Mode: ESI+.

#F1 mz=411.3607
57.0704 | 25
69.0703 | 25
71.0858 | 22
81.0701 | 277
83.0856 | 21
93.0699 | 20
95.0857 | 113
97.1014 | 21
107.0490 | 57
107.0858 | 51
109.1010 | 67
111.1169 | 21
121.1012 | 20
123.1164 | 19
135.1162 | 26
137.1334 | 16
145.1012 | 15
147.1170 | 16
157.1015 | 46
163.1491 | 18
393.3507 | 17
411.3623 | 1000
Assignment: C29H47O+; most likely C29H46O as [M+H]+. No structure assigned. Eluted at 6.1 min.
Annotated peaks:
- 411.3623 = precursor
- 393.3507 = C29H45+ (loss of H2O)
- 163.1491 = C12H19+
- 157.1015 = C12H13+
- 147.1170 = C11H15+
- 145.1012 = C11H13+
- 137.1334 = C10H17+
- 135.1162 = C10H15+
- 123.1164 = C9H15+
- 121.1012 = C9H13+
- 111.1169 = C8H15+
- 109.1010 = C8H13+
- 107.0858 = C8H11+
- 107.0490 = C7H7O+
- 97.1014 = C7H13+
- 95.0857 = C7H11+
- 93.0699 = C7H9+
- 83.0856 = C6H11+
- 81.0701 = C6H9+
- 71.0858 = C5H11+
- 69.0703 = C5H9+
- 57.0704 = C4H9+
Ranked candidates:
- Stigmasta-3,5-dien-7-one, CCC(CCC(C)C1CCC2C3C(=O)C=C4C=CCCC4(C)C3CCC12C)C(C)C as [M+H]+ 32%
- CCC(CCC(C)C1CCC2C3C(=O)C=C4CC(O)CCC4(C)C3CCC12C)C(C)C as [M+H-H2O]+ 6%
- Stigmasta-4,6-dien-3-one, CCC(CCC(C)C1CCC2C3C=CC4=CC(=O)CCC4(C)C3CCC12C)C(C)C as [M+H]+ 4%
- none of these 58%

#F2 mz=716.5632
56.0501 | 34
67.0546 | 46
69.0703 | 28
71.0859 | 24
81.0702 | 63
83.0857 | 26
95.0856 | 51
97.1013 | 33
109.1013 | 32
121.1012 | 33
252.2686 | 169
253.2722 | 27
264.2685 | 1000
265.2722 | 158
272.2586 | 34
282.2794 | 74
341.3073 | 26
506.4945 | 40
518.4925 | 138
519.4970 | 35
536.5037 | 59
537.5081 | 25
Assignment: Likely the lipid HexCer 34:1;O3 (C40H77NO9, [M+H]+). Eluted at 6.1 min.
Annotated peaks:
- 536.5037 = C34H66NO3+ (loss of C6H12O6)
- 518.4925 = C34H64NO2+ (loss of C6H14O7)
- 282.2794 = C18H36NO+
- 264.2685 = C18H34N+
- 252.2686 = C17H34N+
- 95.0856 = C7H11+
- 81.0702 = C6H9+
- 67.0546 = C5H7+

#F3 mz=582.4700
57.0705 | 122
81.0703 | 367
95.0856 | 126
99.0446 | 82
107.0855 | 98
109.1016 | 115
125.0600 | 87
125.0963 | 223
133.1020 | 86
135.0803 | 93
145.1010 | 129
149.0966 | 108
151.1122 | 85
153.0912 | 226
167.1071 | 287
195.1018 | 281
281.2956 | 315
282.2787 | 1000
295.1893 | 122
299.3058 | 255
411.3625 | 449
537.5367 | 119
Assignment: Low-mass fragments fit 149.0966 C10H13O+, 145.1010 C11H13+, 133.1020 C10H13+, 109.1016 C8H13+, 107.0855 C8H11+, 99.0446 C5H7O2+, 95.0856 C7H11+, 81.0703 C6H9+, 57.0705 C4H9+. Formula: undetermined. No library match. Eluted at 6.0 min.

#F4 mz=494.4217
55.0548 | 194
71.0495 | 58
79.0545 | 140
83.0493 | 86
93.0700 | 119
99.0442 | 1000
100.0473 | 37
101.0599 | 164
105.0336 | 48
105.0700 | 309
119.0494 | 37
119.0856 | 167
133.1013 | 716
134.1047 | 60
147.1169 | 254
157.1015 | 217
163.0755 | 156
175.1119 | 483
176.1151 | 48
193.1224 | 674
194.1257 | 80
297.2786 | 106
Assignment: C30H56NO4+; most likely C30H52O4 as [M+NH4]+. No structure assigned. Eluted at 6.1 min.
Annotated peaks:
- 297.2786 = C19H37O2+ (loss of C11H19NO2)
- 193.1224 = C12H17O2+
- 175.1119 = C12H15O+
- 163.0755 = C10H11O2+
- 157.1015 = C12H13+
- 147.1169 = C11H15+
- 133.1013 = C10H13+
- 119.0856 = C9H11+
- 105.0700 = C8H9+
- 105.0336 = C7H5O+
- 101.0599 = C5H9O2+
- 99.0442 = C5H7O2+
- 93.0700 = C7H9+
- 83.0493 = C5H7O+
- 79.0545 = C6H7+
- 71.0495 = C4H7O+
- 55.0548 = C4H7+

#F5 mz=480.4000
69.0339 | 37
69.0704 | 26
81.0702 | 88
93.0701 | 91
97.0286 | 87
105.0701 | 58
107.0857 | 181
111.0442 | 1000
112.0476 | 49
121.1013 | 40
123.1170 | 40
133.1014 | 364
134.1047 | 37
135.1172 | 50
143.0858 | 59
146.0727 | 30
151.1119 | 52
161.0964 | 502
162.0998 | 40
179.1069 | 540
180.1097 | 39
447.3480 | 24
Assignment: Low-mass fragments fit 143.0858 C11H11+, 133.1014 C10H13+, 107.0857 C8H11+, 105.0701 C8H9+, 93.0701 C7H9+, 81.0702 C6H9+. Formula: undetermined. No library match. Eluted at 6.0 min.

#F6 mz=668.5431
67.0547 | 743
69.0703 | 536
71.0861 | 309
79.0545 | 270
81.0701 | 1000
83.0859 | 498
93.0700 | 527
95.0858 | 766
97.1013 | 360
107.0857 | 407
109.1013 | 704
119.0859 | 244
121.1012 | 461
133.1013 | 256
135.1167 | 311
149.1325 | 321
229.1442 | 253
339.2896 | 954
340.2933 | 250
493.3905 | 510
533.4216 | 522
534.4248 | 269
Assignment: Ion formula probably C39H74NO7+. Eluted at 6.0 min.
Annotated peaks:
- 493.3905 = C30H53O5+ (loss of C9H21NO2)
- 339.2896 = C21H39O3+
- 229.1442 = C12H21O4+
- 149.1325 = C11H17+
- 135.1167 = C10H15+
- 133.1013 = C10H13+
- 121.1012 = C9H13+
- 119.0859 = C9H11+
- 109.1013 = C8H13+
- 107.0857 = C8H11+
- 97.1013 = C7H13+
- 95.0858 = C7H11+
- 93.0700 = C7H9+
- 83.0859 = C6H11+
- 81.0701 = C6H9+
- 79.0545 = C6H7+
- 71.0861 = C5H11+
- 69.0703 = C5H9+
- 67.0547 = C5H7+

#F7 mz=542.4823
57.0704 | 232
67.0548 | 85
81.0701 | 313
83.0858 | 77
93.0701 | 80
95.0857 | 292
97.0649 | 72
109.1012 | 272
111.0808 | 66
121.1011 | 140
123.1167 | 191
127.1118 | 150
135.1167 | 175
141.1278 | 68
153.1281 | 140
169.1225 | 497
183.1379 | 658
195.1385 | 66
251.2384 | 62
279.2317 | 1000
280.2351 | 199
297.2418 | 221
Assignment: Low-mass fragments fit 153.1281 C10H17O+, 135.1167 C10H15+, 123.1167 C9H15+, 121.1011 C9H13+, 109.1012 C8H13+, 95.0857 C7H11+, 93.0701 C7H9+, 83.0858 C6H11+, 81.0701 C6H9+, 67.0548 C5H7+, 57.0704 C4H9+. Formula: undetermined. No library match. Eluted at 6.1 min.

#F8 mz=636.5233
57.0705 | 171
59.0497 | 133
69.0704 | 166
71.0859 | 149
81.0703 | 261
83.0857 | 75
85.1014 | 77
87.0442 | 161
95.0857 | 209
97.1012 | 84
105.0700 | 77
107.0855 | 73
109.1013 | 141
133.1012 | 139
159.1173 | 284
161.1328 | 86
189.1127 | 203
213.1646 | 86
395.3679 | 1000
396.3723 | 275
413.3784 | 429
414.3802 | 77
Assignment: Ion formula probably C38H70NO6+. Eluted at 6.0 min.
Annotated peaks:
- 413.3784 = C29H49O+
- 213.1646 = C16H21+
- 189.1127 = C9H17O4+
- 161.1328 = C12H17+
- 159.1173 = C12H15+
- 133.1012 = C10H13+
- 109.1013 = C8H13+
- 107.0855 = C8H11+
- 105.0700 = C8H9+
- 97.1012 = C7H13+
- 95.0857 = C7H11+
- 87.0442 = C4H7O2+
- 85.1014 = C6H13+
- 83.0857 = C6H11+
- 81.0703 = C6H9+
- 71.0859 = C5H11+
- 69.0704 = C5H9+
- 59.0497 = C3H7O+
- 57.0705 = C4H9+

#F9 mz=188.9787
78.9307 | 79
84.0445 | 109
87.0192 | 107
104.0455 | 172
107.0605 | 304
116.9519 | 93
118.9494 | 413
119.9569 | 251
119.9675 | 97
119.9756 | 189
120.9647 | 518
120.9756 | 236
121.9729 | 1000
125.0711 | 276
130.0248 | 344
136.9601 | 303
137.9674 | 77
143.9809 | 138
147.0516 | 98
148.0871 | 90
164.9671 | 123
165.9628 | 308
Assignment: Reads as inorganic or metal-containing ion. Eluted at 6.0 min.

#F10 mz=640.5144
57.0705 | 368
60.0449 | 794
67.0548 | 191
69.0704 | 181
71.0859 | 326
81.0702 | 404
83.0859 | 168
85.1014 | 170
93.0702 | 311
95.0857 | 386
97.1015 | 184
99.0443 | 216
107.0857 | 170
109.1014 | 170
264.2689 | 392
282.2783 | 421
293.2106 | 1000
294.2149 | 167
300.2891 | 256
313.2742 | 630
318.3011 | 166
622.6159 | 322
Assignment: Ion formula probably C37H70NO7+. This scan alone may not settle the call. Eluted at 6.0 min.
Annotated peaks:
- 318.3011 = C18H40NO3+
- 313.2742 = C19H37O3+
- 300.2891 = C18H38NO2+
- 293.2106 = C18H29O3+
- 282.2783 = C18H36NO+
- 264.2689 = C18H34N+
- 109.1014 = C8H13+
- 107.0857 = C8H11+
- 99.0443 = C5H7O2+
- 97.1015 = C7H13+
- 95.0857 = C7H11+
- 93.0702 = C7H9+
- 85.1014 = C6H13+
- 83.0859 = C6H11+
- 81.0702 = C6H9+
- 71.0859 = C5H11+
- 69.0704 = C5H9+
- 67.0548 = C5H7+
- 57.0705 = C4H9+

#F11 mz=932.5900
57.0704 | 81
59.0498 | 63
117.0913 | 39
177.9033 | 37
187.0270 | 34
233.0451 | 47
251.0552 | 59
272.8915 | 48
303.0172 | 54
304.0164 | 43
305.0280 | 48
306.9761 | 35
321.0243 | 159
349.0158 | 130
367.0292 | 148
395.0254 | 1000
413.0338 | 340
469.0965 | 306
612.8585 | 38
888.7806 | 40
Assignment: Low-mass fragments fit 59.0498 C3H7O+, 57.0704 C4H9+. Formula: undetermined. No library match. Eluted at 6.0 min.

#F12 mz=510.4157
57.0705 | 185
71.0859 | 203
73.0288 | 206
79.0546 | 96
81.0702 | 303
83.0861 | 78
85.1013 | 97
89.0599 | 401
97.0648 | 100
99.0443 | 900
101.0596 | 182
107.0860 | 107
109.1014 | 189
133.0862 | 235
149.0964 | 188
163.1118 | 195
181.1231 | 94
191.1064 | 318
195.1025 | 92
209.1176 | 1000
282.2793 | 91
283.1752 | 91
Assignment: Low-mass fragments fit 109.1014 C8H13+, 107.0860 C8H11+, 89.0599 C4H9O2+, 85.1013 C6H13+, 83.0861 C6H11+, 81.0702 C6H9+, 79.0546 C6H7+, 73.0288 C3H5O2+, 71.0859 C5H11+, 57.0705 C4H9+. Often a marker: 89.0599 (polyethylene glycol unit); isomers are possible. Formula: undetermined. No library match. Eluted at 6.0 min.

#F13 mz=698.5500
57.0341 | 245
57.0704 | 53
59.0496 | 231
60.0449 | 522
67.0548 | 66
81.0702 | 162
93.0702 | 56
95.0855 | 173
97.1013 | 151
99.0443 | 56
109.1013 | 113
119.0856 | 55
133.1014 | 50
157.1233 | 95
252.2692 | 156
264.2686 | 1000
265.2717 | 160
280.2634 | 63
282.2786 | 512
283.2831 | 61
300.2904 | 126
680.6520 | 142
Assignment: Low-mass fragments fit 157.1233 C9H17O2+, 133.1014 C10H13+, 119.0856 C9H11+, 109.1013 C8H13+, 97.1013 C7H13+, 95.0855 C7H11+, 93.0702 C7H9+, 81.0702 C6H9+, 67.0548 C5H7+, 60.0449 C2H6NO+, 59.0496 C3H7O+, 57.0704 C4H9+, 57.0341 C3H5O+. Candidate ion formulas, none certain: C40H77NO6P+ (88% of fragment height). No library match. Eluted at 6.1 min.

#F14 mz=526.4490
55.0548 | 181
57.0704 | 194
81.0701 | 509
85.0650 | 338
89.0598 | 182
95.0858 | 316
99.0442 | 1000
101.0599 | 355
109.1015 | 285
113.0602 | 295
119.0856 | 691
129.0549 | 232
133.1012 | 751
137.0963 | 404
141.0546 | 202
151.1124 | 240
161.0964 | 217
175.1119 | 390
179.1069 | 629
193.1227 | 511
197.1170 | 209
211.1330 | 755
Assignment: Low-mass fragments fit 151.1124 C10H15O+, 133.1012 C10H13+, 119.0856 C9H11+, 113.0602 C6H9O2+, 109.1015 C8H13+, 95.0858 C7H11+, 89.0598 C4H9O2+, 81.0701 C6H9+, 57.0704 C4H9+, 55.0548 C4H7+. Often a marker: 89.0598 (polyethylene glycol unit); isomers are possible. Formula: undetermined. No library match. Eluted at 6.1 min.

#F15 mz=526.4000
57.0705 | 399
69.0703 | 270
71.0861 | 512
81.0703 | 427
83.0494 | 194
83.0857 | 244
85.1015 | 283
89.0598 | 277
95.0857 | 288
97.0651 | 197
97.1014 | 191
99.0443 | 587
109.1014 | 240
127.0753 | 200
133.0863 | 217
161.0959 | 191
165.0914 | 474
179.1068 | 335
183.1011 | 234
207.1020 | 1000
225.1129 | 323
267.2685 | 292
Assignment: Low-mass fragments fit 109.1014 C8H13+, 97.1014 C7H13+, 95.0857 C7H11+, 89.0598 C4H9O2+, 85.1015 C6H13+, 83.0857 C6H11+, 81.0703 C6H9+, 71.0861 C5H11+, 69.0703 C5H9+, 57.0705 C4H9+. Often a marker: 89.0598 (polyethylene glycol unit); isomers are possible. Formula: undetermined. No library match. Eluted at 6.0 min.

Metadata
Organism or sample type: Homo sapiens
MS platform: Q Exactive
Sample metadata: method: C18 reverse phase, positive ESI, Q Exactive; time: day 4; material: feces; extract: ethanol-water (9:1)
MassIVE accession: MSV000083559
